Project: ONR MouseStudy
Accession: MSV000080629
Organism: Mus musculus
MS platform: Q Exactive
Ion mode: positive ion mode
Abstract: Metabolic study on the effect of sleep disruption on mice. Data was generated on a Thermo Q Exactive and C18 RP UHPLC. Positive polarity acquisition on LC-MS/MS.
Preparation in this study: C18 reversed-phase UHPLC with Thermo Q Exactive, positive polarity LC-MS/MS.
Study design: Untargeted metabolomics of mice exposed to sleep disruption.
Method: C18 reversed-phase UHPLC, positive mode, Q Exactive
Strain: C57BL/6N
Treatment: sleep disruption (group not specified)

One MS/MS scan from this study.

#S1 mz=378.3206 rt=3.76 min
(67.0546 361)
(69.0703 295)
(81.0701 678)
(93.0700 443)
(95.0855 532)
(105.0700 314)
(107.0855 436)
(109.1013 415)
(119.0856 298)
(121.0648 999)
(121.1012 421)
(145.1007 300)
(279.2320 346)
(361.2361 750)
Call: Ion formula probably C20H44NO5+. The call may need more than this one scan.
Annotated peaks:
67.0546 = C5H7+
69.0703 = C5H9+
81.0701 = C6H9+
93.0700 = C7H9+
95.0855 = C7H11+
105.0700 = C8H9+
107.0855 = C8H11+
109.1013 = C8H13+
119.0856 = C9H11+
121.0648 = C8H9O+
145.1007 = C11H13+
279.2320 = C18H31O2+ (loss of C2H13NO3)
